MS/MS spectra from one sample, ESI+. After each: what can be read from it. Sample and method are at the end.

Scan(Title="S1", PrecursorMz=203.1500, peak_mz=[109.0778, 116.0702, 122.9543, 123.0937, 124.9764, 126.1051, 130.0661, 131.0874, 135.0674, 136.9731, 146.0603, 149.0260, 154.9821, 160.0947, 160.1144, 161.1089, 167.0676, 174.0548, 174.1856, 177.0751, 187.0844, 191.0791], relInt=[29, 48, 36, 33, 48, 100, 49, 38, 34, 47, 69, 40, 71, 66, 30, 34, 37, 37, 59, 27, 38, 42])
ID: Fragments with one fitting formula: 116.0702 C5H10NO2+. It comes off at 14.1 min. Collision energy 15.

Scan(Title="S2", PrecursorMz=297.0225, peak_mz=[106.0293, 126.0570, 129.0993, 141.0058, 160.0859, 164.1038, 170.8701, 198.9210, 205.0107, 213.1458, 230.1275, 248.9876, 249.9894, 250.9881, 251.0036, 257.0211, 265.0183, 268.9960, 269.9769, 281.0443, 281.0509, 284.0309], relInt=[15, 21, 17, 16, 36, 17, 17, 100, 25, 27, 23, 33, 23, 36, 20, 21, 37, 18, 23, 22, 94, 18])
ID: No confident match or formula. It comes off at 13.8 min. Collision energy 15.

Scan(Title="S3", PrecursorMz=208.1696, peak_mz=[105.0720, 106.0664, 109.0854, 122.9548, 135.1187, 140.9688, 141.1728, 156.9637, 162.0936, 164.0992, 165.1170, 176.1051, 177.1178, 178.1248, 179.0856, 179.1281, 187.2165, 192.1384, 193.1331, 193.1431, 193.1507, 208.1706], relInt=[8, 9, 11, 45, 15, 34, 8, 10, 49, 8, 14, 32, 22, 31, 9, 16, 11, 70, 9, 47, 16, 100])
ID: Best ion formula, uncertain: C13H22NO+. This scan alone may not settle the call. Some main peaks are unassigned, so the spectrum may be mixed. It comes off at 13.9 min. Collision energy 15.

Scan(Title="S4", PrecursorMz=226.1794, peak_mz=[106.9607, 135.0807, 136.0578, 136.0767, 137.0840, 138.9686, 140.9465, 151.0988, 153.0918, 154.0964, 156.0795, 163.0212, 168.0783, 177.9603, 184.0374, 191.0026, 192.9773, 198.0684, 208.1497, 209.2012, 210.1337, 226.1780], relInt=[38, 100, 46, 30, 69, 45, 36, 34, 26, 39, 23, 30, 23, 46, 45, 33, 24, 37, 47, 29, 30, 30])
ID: Best ion formula, uncertain: C13H24NO2+. Some main peaks are unassigned, so the spectrum may be mixed. It comes off at 13.9 min. Collision energy 15.

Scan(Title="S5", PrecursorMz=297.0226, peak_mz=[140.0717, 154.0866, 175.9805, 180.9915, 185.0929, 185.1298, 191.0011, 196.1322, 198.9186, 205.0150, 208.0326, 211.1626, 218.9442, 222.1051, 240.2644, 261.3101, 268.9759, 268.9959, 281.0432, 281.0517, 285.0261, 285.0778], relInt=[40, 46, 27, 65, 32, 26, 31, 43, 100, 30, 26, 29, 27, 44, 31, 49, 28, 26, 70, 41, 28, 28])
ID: No annotation. It comes off at 13.5 min. Collision energy 15.

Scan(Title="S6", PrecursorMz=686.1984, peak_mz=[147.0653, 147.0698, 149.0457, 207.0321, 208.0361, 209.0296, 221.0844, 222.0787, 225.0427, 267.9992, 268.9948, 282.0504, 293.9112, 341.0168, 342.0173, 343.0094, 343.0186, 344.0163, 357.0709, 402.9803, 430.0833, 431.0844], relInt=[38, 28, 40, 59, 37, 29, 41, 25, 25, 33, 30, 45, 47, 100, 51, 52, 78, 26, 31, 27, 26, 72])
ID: Fragments with one fitting formula: 149.0457 C6H5N4O+, 147.0653 C6H11O4+. It comes off at 13.9 min. Collision energy 15.

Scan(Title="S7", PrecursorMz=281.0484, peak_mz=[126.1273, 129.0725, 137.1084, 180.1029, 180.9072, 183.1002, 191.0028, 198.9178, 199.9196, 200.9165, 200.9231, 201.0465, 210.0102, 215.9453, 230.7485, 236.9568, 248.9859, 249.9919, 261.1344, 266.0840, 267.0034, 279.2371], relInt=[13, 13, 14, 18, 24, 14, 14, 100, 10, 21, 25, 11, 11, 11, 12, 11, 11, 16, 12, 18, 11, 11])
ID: No annotation. It comes off at 14.0 min. Collision energy 15.

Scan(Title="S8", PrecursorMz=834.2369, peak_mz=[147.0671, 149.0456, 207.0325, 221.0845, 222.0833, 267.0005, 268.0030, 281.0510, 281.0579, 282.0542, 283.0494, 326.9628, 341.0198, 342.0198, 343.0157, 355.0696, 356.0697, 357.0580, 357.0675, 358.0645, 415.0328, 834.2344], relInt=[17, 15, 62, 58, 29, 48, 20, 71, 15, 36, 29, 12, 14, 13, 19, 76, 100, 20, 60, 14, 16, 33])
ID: Fragments with one fitting formula: 149.0456 C6H5N4O+, 147.0671 C7H7N4+. It comes off at 14.0 min. Collision energy 15.

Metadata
Mass spectrometer: Waters SYNAPT G2-S
